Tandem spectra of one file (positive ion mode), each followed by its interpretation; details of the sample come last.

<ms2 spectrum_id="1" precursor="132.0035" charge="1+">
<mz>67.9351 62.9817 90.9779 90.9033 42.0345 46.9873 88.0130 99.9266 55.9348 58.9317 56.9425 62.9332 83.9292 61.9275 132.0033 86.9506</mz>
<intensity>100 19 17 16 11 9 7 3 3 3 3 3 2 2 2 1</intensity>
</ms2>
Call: Likely inorganic or metal-containing ion. Retention time: 115.1 min.

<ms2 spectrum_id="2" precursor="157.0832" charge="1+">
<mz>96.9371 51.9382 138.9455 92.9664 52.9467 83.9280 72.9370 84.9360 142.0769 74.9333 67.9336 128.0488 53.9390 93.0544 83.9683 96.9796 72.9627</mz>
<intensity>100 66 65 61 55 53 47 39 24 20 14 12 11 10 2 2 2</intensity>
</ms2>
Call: Likely inorganic or metal-containing ion. Retention time: 114.6 min.

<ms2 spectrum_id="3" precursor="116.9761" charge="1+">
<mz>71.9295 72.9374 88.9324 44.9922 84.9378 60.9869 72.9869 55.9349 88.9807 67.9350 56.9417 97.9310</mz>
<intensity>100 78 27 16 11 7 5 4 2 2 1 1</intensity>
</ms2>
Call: Likely inorganic or metal-containing ion. Retention time: 116.4 min.

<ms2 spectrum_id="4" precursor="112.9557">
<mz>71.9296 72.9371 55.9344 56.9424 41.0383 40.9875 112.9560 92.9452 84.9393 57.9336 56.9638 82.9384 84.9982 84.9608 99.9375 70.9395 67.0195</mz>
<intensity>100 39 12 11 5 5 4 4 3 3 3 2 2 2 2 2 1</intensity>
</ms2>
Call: Likely inorganic or metal-containing ion. Retention time: 116.6 min.

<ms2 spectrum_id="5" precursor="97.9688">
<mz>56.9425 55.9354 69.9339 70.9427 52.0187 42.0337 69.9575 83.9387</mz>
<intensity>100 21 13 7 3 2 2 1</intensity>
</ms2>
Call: Likely inorganic or metal-containing ion. Retention time: 116.6 min.

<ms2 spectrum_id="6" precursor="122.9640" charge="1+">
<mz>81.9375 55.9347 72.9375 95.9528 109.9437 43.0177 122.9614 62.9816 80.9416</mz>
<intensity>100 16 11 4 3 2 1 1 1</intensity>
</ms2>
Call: Likely inorganic or metal-containing ion. Retention time: 116.2 min.

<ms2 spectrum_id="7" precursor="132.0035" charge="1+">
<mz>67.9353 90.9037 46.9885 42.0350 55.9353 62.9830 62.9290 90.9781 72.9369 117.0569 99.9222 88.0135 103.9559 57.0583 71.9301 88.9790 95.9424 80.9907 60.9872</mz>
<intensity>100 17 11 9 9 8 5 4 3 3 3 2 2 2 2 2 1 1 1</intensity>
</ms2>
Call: Likely inorganic or metal-containing ion. Retention time: 115.8 min.

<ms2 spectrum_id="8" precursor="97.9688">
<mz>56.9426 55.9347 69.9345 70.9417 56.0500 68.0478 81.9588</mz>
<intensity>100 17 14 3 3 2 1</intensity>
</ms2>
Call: Likely inorganic or metal-containing ion. Retention time: 114.4 min.

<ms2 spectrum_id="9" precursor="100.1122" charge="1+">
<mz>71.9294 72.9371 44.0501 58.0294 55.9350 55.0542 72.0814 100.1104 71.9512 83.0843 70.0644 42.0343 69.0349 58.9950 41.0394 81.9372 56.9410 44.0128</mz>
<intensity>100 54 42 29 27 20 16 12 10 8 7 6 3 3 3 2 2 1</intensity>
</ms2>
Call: Likely formula C6H13N ([M+H]+, ion C6H14N+). Much of the strong signal is not assigned to this ion. Retention time: 115.3 min.

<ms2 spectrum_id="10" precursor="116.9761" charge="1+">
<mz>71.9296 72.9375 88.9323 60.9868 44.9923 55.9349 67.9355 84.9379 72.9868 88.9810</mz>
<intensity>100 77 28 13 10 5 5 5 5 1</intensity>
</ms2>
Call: Likely inorganic or metal-containing ion. Retention time: 114.8 min.

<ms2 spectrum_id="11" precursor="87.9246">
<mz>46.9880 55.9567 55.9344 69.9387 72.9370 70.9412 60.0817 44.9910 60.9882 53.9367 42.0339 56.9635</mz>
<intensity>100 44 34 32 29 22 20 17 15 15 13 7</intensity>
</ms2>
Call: Likely inorganic or metal-containing ion. Retention time: 115.0 min.

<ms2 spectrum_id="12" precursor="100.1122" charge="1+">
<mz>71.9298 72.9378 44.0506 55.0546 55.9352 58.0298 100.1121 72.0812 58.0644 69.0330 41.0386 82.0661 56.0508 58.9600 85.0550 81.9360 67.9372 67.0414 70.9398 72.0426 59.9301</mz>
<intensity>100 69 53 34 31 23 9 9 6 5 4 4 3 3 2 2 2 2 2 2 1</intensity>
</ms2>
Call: Ion formula C6H14N+; adduct and structure open. A better scan would help confirm this. Much of the strong signal is not assigned to this ion. Retention time: 116.2 min.

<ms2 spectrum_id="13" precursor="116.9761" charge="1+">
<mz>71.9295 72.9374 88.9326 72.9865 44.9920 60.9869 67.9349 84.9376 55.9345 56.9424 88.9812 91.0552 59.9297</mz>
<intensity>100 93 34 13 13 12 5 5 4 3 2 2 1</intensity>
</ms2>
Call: Likely inorganic or metal-containing ion. Retention time: 117.5 min.

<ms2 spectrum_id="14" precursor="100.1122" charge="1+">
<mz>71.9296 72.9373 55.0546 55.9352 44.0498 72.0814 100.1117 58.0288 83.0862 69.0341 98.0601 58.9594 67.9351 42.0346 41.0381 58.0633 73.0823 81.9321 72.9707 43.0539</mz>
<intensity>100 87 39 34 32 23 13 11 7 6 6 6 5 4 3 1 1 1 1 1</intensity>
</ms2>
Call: Likely formula C6H13N ([M+H]+, ion C6H14N+). Much of the strong signal is not assigned to this ion. Retention time: 117.2 min.

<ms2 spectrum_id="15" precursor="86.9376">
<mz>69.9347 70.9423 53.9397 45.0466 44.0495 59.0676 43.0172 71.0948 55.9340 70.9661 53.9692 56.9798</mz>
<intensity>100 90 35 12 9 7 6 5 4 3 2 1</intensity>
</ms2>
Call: No confident formula. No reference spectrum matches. Retention time: 115.6 min.

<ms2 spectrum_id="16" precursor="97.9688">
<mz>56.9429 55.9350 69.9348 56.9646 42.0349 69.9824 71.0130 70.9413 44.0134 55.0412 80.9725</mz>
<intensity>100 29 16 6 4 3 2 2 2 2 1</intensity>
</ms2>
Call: Likely inorganic or metal-containing ion. Retention time: 114.9 min.

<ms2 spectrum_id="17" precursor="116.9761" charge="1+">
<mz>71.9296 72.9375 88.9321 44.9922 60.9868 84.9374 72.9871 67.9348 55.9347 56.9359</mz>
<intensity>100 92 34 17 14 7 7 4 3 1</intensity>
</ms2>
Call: Likely inorganic or metal-containing ion. Retention time: 115.9 min.

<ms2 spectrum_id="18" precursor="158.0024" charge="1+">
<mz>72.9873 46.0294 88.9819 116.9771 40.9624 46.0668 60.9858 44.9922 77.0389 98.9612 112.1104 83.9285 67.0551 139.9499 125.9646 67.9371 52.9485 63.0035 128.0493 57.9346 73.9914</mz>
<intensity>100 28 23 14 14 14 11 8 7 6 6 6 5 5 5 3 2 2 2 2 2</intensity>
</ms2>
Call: Likely inorganic or metal-containing ion. Retention time: 115.4 min.

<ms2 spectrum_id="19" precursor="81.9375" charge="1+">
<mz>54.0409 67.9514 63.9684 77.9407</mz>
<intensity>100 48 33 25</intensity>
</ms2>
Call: Likely inorganic or metal-containing ion. Retention time: 116.4 min.

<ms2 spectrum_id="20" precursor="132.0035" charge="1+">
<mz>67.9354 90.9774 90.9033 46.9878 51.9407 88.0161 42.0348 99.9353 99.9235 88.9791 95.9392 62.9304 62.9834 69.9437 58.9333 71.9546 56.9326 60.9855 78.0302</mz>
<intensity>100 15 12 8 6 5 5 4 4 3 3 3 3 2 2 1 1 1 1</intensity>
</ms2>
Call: Likely inorganic or metal-containing ion. Retention time: 117.0 min.

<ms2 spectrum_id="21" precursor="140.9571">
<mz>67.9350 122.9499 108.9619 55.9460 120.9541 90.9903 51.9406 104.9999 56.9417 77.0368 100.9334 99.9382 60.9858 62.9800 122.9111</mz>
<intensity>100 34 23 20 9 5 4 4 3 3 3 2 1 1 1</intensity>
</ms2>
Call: Likely inorganic or metal-containing ion. Retention time: 116.4 min.

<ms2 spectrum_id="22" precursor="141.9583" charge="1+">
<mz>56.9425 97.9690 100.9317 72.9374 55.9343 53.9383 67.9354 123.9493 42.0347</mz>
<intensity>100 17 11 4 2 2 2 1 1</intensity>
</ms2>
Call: Likely inorganic or metal-containing ion. Retention time: 117.3 min.

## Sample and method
Sample origin: Homo sapiens
Acquired on: 6545 Q-TOF LC/MS
Dataset: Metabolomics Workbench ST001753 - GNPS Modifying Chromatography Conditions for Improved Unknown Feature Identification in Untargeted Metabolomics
